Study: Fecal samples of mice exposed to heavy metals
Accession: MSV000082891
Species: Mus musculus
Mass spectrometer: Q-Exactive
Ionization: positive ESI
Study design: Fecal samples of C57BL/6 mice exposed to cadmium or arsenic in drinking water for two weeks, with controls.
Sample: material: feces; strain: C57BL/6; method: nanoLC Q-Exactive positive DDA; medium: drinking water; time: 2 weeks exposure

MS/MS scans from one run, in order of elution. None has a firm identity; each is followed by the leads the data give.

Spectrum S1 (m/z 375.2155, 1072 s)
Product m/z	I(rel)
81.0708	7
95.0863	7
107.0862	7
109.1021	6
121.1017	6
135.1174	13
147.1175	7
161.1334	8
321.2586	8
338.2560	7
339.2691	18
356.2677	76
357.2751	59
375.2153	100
Best ion formula, uncertain: C20H32NaO5+. Another ion of the same compound would help confirm this. Some main peaks are unassigned, so the spectrum may be mixed.

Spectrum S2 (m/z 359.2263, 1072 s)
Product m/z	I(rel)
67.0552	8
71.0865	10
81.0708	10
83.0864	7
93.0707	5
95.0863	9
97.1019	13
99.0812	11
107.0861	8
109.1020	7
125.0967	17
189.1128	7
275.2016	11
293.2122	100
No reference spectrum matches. Ranked ion formulas (unconfirmed): C19H35O4S+ (score 0.43, explains 97%). By mass alone: 125.0967 C8H13O+, 109.1020 C8H13+, 107.0861 C8H11+, 99.0812 C6H11O+, 97.1019 C7H13+, 95.0863 C7H11+, 83.0864 C6H11+, 81.0708 C6H9+, 71.0865 C5H11+, 67.0552 C5H7+.

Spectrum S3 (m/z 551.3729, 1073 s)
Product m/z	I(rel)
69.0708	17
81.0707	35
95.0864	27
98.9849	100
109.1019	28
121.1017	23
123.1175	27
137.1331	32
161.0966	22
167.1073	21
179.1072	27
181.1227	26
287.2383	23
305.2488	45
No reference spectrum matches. No confident formula. By mass alone: 137.1331 C10H17+, 123.1175 C9H15+, 121.1017 C9H13+, 109.1019 C8H13+, 95.0864 C7H11+, 81.0707 C6H9+, 69.0708 C5H9+.

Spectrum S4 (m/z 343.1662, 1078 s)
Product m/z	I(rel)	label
81.0707	5	C6H9+
95.0862	6	C7H11+
109.1019	5	C8H13+
111.0811	4	C7H11O+
123.1177	3
132.0449	100	C8H6NO+
150.0556	5	C8H8NO2+
178.0869	8	C10H12NO2+
225.1039	3
251.0823	40
270.0533	22
279.0660	6
297.0772	4
297.1245	17	C17H17N2O3+ (C2H6O lost)
Tentatively CCOC(=O)Nc1ccccc1Cc1ccccc1NC(=O)OCC or a related isomer (C19H22N2O4, [M+H]+). Confidence 0.52.
Candidates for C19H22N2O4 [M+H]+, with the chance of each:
- CCOC(=O)Nc1ccccc1Cc1ccccc1NC(=O)OCC: 32%
- CCOC(=O)Nc1ccc(Cc2ccc(NC(=O)OCC)cc2)cc1: 26%
- CCOC(=O)Nc1ccc(Cc2ccccc2NC(=O)OCC)cc1: 6%
- none of these: 36%

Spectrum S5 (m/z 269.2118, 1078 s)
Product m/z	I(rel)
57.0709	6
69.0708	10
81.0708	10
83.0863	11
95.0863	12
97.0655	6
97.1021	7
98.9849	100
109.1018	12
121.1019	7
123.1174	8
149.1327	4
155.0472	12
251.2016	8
The ion is C16H29O3+. Some main peaks are unassigned, so the spectrum may be mixed.

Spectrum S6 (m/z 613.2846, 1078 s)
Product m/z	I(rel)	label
73.0478	18
91.0581	24	C4H11S+
98.9849	8
126.0228	9	C2H8NO3S+
223.0640	9
285.0111	20	C8H13O7S2+
287.0085	12	C7H11O10S+
299.0628	7
319.2436	12
337.2537	41
355.0734	9
357.0689	17	C12H21O8S2+
462.2692	100
480.2805	10
Tentatively 3-Sulfocholyltaurine, CC(CCC(=O)NCCS(=O)(=O)O)C1CCC2C3C(O)CC4CC(OS(=O)(=O)O)CCC4(C)C3CC(O)C12C or a related isomer (C26H45NO10S2, [M+NH4]+). Class: Steroids and steroid derivatives. Confidence 0.52.
Candidates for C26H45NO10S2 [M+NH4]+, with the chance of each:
- 3-Sulfocholyltaurine, CC(CCC(=O)NCCS(=O)(=O)O)C1CCC2C3C(O)CC4CC(OS(=O)(=O)O)CCC4(C)C3CC(O)C12C: 12%
- none of these: 88%

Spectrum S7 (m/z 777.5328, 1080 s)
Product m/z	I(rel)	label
145.1017	5	C11H13+
147.1173	12	C11H15+
161.1330	2
165.1280	5	C11H17O+
211.1490	2
307.2428	7	C23H31+
325.2535	100	C23H33O+
326.2571	3
335.2379	11	C24H31O+
353.2484	30	C24H33O2+
371.2591	69	C24H35O3+
372.2623	2
Best ion formula, uncertain: C48H73O8+. Confidence 0.90.

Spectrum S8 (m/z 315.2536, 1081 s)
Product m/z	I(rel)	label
67.0552	56	C5H7+
71.0864	43	C5H11+
81.0707	99	C6H9+
85.1020	52	C6H13+
95.0863	100	C7H11+
99.0812	53	C6H11O+
109.1018	41	C8H13+
113.0967	68	C7H13O+
123.1174	27	C9H15+
133.1017	32	C10H13+
137.1330	22	C10H17+
147.1173	32	C11H15+
149.1330	24	C11H17+
279.2329	47	C18H31O2+ (2 H2O lost)
Likely formula C18H34O4 ([M+H]+, ion C18H35O4+). Class: Fatty Acyls. Confidence 0.93.

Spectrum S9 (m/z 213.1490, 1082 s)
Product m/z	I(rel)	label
69.0707	31	C5H9+
81.0708	47	C6H9+
83.0864	29	C6H11+
93.0706	35	C7H9+
95.0863	45	C7H11+
98.9849	57
100.9891	100
107.0863	29	C8H11+
121.1017	33	C9H13+ (C3H8O3 lost)
135.1173	45	C10H15+ (C2H6O3 lost)
139.0758	27	C8H11O2+ (C4H10O lost)
149.1331	37	C11H17+ (CH2O2 + H2O lost)
177.1644	30
195.1387	48	C12H19O2+ (H2O lost)
Likely formula C12H20O3 ([M+H]+, ion C12H21O3+). Confidence 0.76.

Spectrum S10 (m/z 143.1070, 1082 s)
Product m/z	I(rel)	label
54.0349	24
55.0553	90	C4H7+ (C4H8O2 lost)
69.0345	19	C4H5O+ (C4H10O lost)
69.0709	71	C5H9+ (C3H6O2 lost)
71.0501	31	C4H7O+ (C4H8O lost)
83.0864	84	C6H11+ (C2H4O2 lost)
85.0656	66	C5H9O+ (C3H6O lost)
97.0656	57	C6H9O+ (C2H6O lost)
97.1019	100	C7H13+ (CH2O2 lost)
107.0861	31	C8H11+ (2 H2O lost)
125.0606	24
125.0713	26
125.0966	45	C8H13O+ (H2O lost)
143.1072	37	C8H15O2+ (precursor)
Likely formula C8H14O2 ([M+H]+, ion C8H15O2+). Confidence 0.84.

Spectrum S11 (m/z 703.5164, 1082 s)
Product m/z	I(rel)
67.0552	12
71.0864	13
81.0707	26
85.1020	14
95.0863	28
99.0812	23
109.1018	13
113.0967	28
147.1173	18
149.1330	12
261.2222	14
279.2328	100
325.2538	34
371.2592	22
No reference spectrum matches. Ranked ion formulas (unconfirmed): C42H71O8+ (score 0.83, explains 100%). If right, neutral C42H70O8, [M+H]+. If C42H71O8+: main product ions: 371.2592 C24H35O3+, 325.2538 C23H33O+, 279.2328 C18H31O2+, 261.2222 C18H29O+, 149.1330 C11H17+, 147.1173 C11H15+, 113.0967 C7H13O+, 109.1018 C8H13+, 99.0812 C6H11O+, 95.0863 C7H11+, 85.1020 C6H13+, 81.0707 C6H9+, 71.0864 C5H11+, 67.0552 C5H7+.

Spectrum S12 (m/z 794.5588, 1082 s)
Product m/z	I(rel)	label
325.2535	29	C23H33O+
335.2376	3
353.2484	11	C24H33O2+
371.2589	100	C24H35O3+
372.2626	2
389.2695	17	C24H37O4+
Tentatively 3,12-Diketocholanic acid, CC(CCC(=O)O)C1CCC2C3CCC4CC(=O)CCC4(C)C3CC(=O)C12C (C24H36O4, [2M+NH4]+). Class: Steroids and steroid derivatives. Another ion of the same compound would help confirm this. Confidence 0.63.

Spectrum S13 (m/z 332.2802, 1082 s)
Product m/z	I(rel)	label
67.0552	36	C5H7+
71.0864	30	C5H11+
81.0707	74	C6H9+
85.1019	33	C6H13+
95.0863	72	C7H11+
99.0812	45	C6H11O+
109.1018	33	C8H13+
113.0967	59	C7H13O+
123.1174	25	C9H15+
133.1017	31	C10H13+
147.1171	25	C11H15+
149.1328	21	C11H17+
261.2218	25	C18H29O+ (H9NO3 lost)
279.2329	100	C18H31O2+ (2 H2O + NH3 lost)
Likely formula C18H34O4 ([M+NH4]+, ion C18H38NO4+). Confidence 0.98.

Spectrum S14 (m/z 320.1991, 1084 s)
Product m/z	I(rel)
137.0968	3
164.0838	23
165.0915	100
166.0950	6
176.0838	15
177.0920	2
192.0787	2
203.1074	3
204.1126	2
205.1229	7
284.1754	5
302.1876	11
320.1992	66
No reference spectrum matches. Ranked ion formulas (unconfirmed): C15H31NO4P+ (score 0.56, explains 77%); C17H26N3O3+ (score 0.41, explains 87%). If right, neutral C15H30NO4P, [M+H]+.

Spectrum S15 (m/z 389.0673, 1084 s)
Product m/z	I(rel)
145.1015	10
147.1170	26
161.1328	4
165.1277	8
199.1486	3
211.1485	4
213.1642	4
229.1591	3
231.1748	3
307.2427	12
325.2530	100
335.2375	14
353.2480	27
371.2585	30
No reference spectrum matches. No confident formula. By mass alone: 147.1170 C11H15+, 145.1015 C11H13+.

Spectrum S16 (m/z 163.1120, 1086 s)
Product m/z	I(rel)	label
55.0552	27	C4H7+
57.0709	61	C4H9+
73.0658	25	C4H9O+ (C7H6 lost)
81.0708	11	C6H9+ (C5H6O lost)
83.0865	15	C6H11+ (C5H4O lost)
89.0605	100
101.0967	22
107.0709	31
107.0864	15	C8H11+ (C3H4O lost)
117.0704	11	C9H9+ (C2H6O lost)
121.0654	22	C8H9O+ (C3H6 lost)
121.1017	28	C9H13+ (C2H2O lost)
145.0650	16
163.1122	64	C11H15O+ (precursor)
The ion is C11H15O+. Confidence 0.97.

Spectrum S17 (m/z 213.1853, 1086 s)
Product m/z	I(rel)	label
69.0708	30	C5H9+
81.0707	26	C6H9+
83.0863	29	C6H11+
93.0705	20	C7H9+
95.0862	30	C7H11+
97.1020	33	C7H13+
98.9849	59
100.9891	100
107.0862	27	C8H11+
121.1018	27
135.1173	38	C10H15+ (C3H10O2 lost)
177.1644	25	C13H21+ (2 H2O lost)
195.1388	29
213.1860	22	C13H25O2+ (precursor)
Likely formula C13H24O2 ([M+H]+, ion C13H25O2+). Confidence 0.83.

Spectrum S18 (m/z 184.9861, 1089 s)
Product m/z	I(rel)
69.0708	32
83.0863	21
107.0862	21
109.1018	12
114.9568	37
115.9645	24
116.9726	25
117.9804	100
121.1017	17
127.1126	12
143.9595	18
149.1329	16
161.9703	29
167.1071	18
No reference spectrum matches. No confident formula.

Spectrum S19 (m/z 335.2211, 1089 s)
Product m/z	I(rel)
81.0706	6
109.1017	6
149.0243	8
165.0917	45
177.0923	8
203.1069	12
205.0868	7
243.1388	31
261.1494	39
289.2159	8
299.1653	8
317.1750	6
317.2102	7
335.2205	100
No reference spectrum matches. Ranked ion formulas (unconfirmed): C20H31O4+ (score 0.72, explains 70%). If right, neutral C20H30O4, [M+H]+. If C20H31O4+: peaks explained: 261.1494 C16H21O3+, 205.0868 C12H13O3+, 203.1069 C13H15O2+, 177.0923 C11H13O2+, 165.0917 C10H13O2+, 149.0243 C8H5O3+, 109.1017 C8H13+, 81.0706 C6H9+. Neutral losses: CH2O2 to 289.2159.

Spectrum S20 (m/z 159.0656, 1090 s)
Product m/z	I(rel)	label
57.0345	36	C3H5O+
57.0709	46	C4H9+
71.0501	30	C4H7O+ (C3H4O3 lost)
81.0708	42	C6H9+ (CH2O4 lost)
89.0605	32	C4H9O2+ (C3H2O2 lost)
95.0500	37	C6H7O+ (CH2O2 + H2O lost)
95.0863	100
99.0450	30	C5H7O2+ (C2H4O2 lost)
101.0602	28	C5H9O2+ (C2H2O2 lost)
113.0604	53	C6H9O2+ (CH2O2 lost)
113.9643	40
123.0813	32
141.0918	28
159.0656	35	C7H11O4+ (precursor)
The ion is C7H11O4+. Confidence 0.99.

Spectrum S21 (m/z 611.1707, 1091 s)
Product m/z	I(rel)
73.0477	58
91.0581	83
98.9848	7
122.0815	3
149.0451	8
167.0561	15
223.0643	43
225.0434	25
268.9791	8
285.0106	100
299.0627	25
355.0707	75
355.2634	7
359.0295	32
Likely siloxane background ion. Confidence 0.95.

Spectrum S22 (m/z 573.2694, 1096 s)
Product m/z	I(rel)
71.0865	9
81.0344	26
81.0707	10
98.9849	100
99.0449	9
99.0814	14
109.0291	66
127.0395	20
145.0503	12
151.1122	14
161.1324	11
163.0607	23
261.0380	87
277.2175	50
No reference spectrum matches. Ranked ion formulas (unconfirmed): C24H46O13P+ (score 0.12, explains 96%). By mass alone: 127.0395 C6H7O3+, 109.0291 C6H5O2+, 99.0814 C6H11O+, 99.0449 C5H7O2+, 81.0707 C6H9+, 81.0344 C5H5O+, 71.0865 C5H11+.

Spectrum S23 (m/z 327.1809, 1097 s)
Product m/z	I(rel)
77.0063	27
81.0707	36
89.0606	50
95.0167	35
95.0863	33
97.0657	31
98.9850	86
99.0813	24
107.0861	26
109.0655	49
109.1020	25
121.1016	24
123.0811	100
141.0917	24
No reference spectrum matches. No confident formula. By mass alone: 141.0917 C8H13O2+, 123.0811 C8H11O+, 121.1016 C9H13+, 109.1020 C8H13+, 109.0655 C7H9O+, 107.0861 C8H11+, 99.0813 C6H11O+, 97.0657 C6H9O+, 95.0863 C7H11+, 89.0606 C4H9O2+, 81.0707 C6H9+. Possible markers: 89.0606 (polyethylene glycol unit).

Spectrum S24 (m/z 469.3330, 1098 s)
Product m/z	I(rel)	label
95.0863	59	C7H11+
98.9849	100
107.0862	36	C8H11+
109.1018	32	C8H13+
111.0808	31	C7H11O+
119.0860	29	C9H11+
121.1020	34	C9H13+
135.1173	36	C10H15+
147.1171	32	C11H15+
149.1328	50	C11H17+
159.1172	45	C12H15+
161.1329	38	C12H17+
175.1484	33	C13H19+
189.1642	30	C14H21+
The ion is C30H45O4+. Confidence 1.00.

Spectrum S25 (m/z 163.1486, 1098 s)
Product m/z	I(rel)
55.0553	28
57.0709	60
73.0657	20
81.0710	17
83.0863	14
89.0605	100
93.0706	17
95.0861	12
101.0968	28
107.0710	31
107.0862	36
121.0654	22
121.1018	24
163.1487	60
Best ion formula, uncertain: C12H19+. May be an in-source fragment.

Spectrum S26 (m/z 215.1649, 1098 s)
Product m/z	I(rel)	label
81.0707	61	C6H9+
83.0867	28	C6H11+
95.0863	100	C7H11+
97.0655	36	C6H9O+
97.1022	25	C7H13+
109.1019	31	C8H13+
121.0289	39
123.0812	57
127.1127	26	C8H15O+ (C4H8O2 lost)
137.1329	57	C10H17+ (C2H6O3 lost)
155.1436	55	C10H19O+ (C2H4O2 lost)
161.1328	47	C12H17+ (3 H2O lost)
169.1596	22	C11H21O+ (CH2O2 lost)
180.0687	49
Likely formula C12H22O3 ([M+H]+, ion C12H23O3+). Confidence 0.88.

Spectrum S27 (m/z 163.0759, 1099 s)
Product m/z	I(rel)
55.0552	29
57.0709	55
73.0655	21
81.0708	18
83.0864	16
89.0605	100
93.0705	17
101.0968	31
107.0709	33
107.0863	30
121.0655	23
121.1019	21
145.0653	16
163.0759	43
The ion is C10H11O2+.

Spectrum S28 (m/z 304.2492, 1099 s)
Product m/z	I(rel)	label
55.0552	2
69.0708	32	C5H9+
95.0863	2
111.1175	100	C8H15+
180.1024	4
199.1698	4	C12H23O2+
Likely 2,2,4-Trimethyl-1,3-pentadienol diisobutyrate, CC(C)C(=O)OCC(C)(C)C(OC(=O)C(C)C)C(C)C (C16H30O4, [M+NH4]+). Class: Carboxylic acids and derivatives. Confidence 0.86.
Candidates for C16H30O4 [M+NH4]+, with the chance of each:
- 2,2,4-Trimethyl-1,3-pentadienol diisobutyrate, CC(C)C(=O)OCC(C)(C)C(OC(=O)C(C)C)C(C)C: 86%
- (3-butanoyloxy-2,2,4-trimethylpentyl) butanoate, CCCC(=O)OCC(C)(C)C(OC(=O)CCC)C(C)C: 4%
- none of these: 10%

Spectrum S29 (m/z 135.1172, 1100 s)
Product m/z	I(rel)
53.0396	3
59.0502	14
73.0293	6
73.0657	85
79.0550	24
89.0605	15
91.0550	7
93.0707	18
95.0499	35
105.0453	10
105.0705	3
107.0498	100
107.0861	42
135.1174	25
The ion is C10H15+. Some main peaks are unassigned, so the spectrum may be mixed.
